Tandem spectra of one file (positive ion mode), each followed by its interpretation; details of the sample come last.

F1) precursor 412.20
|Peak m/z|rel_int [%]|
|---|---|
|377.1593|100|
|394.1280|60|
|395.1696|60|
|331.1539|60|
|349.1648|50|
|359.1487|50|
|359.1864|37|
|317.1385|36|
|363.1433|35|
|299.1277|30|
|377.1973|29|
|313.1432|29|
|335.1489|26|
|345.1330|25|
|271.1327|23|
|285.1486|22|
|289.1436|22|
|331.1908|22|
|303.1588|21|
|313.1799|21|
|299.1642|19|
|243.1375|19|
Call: No confident match or formula. Observed at 6.6 min.

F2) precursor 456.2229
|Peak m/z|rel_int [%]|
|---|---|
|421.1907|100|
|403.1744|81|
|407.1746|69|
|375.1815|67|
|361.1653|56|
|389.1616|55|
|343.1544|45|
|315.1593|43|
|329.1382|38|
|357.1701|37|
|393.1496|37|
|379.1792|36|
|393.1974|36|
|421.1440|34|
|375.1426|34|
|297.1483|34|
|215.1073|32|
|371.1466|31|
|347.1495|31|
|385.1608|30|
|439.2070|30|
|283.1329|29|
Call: Not annotated. Observed at 6.6 min.

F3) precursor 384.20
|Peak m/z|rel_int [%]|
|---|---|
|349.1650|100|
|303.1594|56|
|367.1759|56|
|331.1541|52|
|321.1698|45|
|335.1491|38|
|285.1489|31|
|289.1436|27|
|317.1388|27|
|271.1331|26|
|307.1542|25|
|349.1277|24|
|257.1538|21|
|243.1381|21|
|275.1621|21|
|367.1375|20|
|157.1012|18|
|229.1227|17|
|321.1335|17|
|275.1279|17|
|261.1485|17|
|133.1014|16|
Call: By mass alone: 157.1012 C12H13+, 133.1014 C10H13+. Observed at 6.6 min.

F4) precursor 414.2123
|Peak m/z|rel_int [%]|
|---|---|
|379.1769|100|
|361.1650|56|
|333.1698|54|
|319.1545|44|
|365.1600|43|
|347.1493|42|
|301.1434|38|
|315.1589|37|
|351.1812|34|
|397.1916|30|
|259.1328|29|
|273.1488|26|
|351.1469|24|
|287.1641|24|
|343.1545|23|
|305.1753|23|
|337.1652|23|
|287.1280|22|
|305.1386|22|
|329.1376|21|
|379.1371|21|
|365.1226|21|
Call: Unassigned. Observed at 6.6 min.

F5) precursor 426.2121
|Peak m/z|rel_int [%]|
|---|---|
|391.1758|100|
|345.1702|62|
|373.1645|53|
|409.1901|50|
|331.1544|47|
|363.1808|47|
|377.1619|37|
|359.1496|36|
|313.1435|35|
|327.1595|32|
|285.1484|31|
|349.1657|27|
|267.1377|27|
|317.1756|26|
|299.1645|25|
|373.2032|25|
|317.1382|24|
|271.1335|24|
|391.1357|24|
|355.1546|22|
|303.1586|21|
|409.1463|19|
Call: No confident match or formula. Observed at 6.6 min.

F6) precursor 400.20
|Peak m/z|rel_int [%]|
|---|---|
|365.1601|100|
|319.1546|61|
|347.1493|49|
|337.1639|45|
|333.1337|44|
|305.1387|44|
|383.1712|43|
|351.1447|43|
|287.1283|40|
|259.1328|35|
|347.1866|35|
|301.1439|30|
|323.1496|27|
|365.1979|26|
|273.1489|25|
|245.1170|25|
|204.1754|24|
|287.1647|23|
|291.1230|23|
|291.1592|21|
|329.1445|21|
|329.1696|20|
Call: Unknown. Observed at 6.6 min.

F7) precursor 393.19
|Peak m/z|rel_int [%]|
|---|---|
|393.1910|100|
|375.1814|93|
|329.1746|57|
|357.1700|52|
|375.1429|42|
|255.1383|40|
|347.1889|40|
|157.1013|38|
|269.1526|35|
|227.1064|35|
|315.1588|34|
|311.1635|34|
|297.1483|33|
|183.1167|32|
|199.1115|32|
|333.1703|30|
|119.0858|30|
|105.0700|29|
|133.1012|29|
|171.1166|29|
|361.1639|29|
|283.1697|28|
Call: By mass alone: 171.1166 C13H15+, 157.1013 C12H13+, 133.1012 C10H13+, 119.0858 C9H11+, 105.0700 C8H9+. Observed at 6.7 min.

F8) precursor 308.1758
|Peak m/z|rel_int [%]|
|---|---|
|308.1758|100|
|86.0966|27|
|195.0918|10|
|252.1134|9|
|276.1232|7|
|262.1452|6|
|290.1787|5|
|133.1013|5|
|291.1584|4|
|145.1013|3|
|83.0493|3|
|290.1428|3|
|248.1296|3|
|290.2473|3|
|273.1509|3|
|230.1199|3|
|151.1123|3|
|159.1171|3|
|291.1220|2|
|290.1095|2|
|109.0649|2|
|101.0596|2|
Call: By mass alone: 151.1123 C10H15O+, 145.1013 C11H13+, 133.1013 C10H13+, 86.0966 C5H12N+, 83.0493 C5H7O+. Observed at 6.7 min.

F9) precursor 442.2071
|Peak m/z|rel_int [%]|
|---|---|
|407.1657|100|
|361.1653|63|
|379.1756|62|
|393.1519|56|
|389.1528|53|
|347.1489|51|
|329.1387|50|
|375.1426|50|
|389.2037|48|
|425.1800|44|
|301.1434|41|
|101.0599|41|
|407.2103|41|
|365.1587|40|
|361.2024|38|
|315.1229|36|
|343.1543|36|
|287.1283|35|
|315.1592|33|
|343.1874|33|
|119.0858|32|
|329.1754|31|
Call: By mass alone: 119.0858 C9H11+, 101.0599 C5H9O2+. Observed at 6.7 min.

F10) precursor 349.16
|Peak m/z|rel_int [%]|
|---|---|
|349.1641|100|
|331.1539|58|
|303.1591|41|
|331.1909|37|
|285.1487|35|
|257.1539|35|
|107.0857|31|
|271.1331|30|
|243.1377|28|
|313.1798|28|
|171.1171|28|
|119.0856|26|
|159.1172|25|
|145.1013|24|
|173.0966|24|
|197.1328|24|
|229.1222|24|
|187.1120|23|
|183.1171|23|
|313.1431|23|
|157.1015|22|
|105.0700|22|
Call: Reads as calcium adduct ion (CaC14H31NO4S+). (p = 0.60). Observed at 6.7 min.

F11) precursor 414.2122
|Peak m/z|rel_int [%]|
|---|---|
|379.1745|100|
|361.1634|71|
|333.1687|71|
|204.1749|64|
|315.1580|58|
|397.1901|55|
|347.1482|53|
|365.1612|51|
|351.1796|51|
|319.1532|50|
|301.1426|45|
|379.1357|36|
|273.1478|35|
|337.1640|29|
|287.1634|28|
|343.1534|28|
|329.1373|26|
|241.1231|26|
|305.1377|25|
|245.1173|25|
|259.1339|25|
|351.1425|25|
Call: Not annotated. Observed at 6.7 min.

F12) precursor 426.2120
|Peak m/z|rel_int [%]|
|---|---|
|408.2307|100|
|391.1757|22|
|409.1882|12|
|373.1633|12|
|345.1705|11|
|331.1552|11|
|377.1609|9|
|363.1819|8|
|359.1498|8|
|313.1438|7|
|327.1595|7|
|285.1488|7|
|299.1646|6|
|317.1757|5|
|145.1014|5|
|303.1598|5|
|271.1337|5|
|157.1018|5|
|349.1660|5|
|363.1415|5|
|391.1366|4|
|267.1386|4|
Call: By mass alone: 145.1014 C11H13+. Observed at 6.7 min.

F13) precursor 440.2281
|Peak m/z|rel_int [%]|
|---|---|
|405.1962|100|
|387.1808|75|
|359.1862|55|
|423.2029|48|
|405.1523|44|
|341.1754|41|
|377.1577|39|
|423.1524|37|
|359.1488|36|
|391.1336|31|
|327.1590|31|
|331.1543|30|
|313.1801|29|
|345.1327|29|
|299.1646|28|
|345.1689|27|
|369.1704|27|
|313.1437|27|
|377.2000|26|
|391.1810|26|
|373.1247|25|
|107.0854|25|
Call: By mass alone: 107.0854 C8H11+. Observed at 6.7 min.

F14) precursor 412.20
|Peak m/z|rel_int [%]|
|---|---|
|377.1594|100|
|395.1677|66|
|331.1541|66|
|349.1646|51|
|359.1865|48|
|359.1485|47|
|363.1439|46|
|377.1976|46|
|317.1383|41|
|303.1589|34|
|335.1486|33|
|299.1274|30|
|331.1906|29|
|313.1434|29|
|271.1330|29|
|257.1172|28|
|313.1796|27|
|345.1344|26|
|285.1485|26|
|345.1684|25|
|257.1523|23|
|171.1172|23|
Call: By mass alone: 171.1172 C13H15+. Observed at 6.8 min.

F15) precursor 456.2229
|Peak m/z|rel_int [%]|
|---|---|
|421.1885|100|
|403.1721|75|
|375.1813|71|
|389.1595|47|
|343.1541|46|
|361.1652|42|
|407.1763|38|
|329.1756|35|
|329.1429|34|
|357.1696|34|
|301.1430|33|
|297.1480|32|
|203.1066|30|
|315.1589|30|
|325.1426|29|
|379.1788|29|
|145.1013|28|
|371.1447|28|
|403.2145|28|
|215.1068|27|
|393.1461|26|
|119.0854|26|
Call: By mass alone: 145.1013 C11H13+, 119.0854 C9H11+. Observed at 6.8 min.

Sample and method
Source given for the study: environmental samples
MS platform: Q Exactive
Sample: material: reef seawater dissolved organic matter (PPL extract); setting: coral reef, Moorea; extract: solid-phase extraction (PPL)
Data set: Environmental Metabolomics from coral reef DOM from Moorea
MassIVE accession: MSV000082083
